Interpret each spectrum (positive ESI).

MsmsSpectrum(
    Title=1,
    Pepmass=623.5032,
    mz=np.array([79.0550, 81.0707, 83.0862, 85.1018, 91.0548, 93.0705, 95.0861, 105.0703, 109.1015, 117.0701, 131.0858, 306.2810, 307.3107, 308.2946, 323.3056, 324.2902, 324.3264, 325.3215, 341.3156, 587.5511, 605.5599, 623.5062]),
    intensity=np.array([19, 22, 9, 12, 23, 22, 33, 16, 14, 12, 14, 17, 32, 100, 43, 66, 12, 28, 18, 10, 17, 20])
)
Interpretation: Fragments with one fitting formula: 95.0861 C7H11+, 93.0705 C7H9+, 91.0548 C7H7+. Eluted at 1136 s.

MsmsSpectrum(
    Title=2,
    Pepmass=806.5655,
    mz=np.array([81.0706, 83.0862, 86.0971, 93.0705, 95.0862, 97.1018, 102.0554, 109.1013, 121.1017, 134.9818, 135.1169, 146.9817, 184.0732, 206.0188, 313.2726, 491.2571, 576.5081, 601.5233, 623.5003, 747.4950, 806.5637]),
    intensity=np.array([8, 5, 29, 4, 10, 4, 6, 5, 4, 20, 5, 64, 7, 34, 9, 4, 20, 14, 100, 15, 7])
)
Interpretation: Neutral losses: C3H9N to 747.4950. Ion formula probably C44H82NNaO8P+. Class: Glycerophospholipids. Eluted at 1138 s.

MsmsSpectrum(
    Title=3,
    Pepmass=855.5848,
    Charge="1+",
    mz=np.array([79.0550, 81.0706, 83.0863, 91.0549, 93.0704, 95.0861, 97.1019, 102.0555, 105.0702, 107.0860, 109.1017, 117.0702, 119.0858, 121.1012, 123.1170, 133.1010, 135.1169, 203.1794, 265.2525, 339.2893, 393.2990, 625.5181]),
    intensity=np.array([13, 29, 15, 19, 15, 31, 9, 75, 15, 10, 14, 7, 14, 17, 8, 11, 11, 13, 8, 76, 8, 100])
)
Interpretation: Probably PS 40:5, C46H80NO10P, as [M+NH4]+. Eluted at 1138 s.

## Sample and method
Species: Homo sapiens
Instrument: Exactive (Thermo Scientific)
Material: hepatoma cells
Extract: chloroform/methanol
Strain: HepG2
Treatment: untreated control
Data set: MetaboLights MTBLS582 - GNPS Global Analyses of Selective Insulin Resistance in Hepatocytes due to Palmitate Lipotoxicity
